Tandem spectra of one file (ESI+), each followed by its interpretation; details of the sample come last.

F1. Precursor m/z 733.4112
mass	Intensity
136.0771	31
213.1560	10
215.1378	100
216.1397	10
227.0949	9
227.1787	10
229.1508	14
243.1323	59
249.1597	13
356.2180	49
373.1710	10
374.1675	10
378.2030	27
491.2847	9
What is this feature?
Tentative composition C36H57N6O10+. It comes off at 276 s.
Assigned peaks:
- 373.1710 C15H25N4O7+
- 249.1597 C14H21N2O2+
- 243.1323 C11H19N2O4+
- 227.1787 C17H23+
- 215.1378 C10H19N2O3+
Possible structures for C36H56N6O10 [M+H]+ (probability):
- CCC(C)C1NC(=O)C(CO)N(C)C(=O)C(CC(C)C)NC(=O)C(CCC(=O)O)NC(=O)C(CC(C)C)NC(=O)C(Cc2ccc(O)cc2)NC1=O (in silico): 11%
- not listed: 89%

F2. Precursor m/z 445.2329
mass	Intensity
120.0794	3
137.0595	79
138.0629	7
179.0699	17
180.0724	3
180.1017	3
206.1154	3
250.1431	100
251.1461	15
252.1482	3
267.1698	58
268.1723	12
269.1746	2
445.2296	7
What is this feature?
[M+H]+ of C24H32N2O6; best candidate, uncertain: JBIR-94, COc1cc(CCC(=O)NCCCCNC(=O)CCc2ccc(O)c(OC)c2)ccc1O. Class: Phenols. It comes off at 274 s.
Assigned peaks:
- 445.2296 C24H33N2O6+ (precursor)
- 267.1698 C14H23N2O3+ loss of C10H10O3
- 250.1431 C14H20NO3+ loss of C10H13NO3
- 179.0699 C10H11O3+
- 137.0595 C8H9O2+
Possible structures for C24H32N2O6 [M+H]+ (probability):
- JBIR-94, COc1cc(CCC(=O)NCCCCNC(=O)CCc2ccc(O)c(OC)c2)ccc1O: 67%
- not listed: 33%

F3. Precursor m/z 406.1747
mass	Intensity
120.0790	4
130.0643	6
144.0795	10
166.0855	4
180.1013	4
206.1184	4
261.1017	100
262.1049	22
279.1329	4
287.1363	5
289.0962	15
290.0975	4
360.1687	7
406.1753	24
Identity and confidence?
C23H24N3O4+; most likely C23H23N3O4 as [M+H]+. No structure assigned. Class: Carboxylic acids and derivatives. It comes off at 275 s.
Assigned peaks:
- 406.1753 C23H24N3O4+ (precursor)
- 360.1687 C22H22N3O2+ loss of CH2O2
- 289.0962 C18H13N2O2+ loss of C5H11NO2
- 261.1017 C17H13N2O+ loss of C6H11NO3
- 180.1013 C10H14NO2+
- 144.0795 C10H10N+
- 130.0643 C9H8N+

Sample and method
Listed for the study as a whole: Homo sapiens, Rattus norvegicus
Instrument: maXis
Preparation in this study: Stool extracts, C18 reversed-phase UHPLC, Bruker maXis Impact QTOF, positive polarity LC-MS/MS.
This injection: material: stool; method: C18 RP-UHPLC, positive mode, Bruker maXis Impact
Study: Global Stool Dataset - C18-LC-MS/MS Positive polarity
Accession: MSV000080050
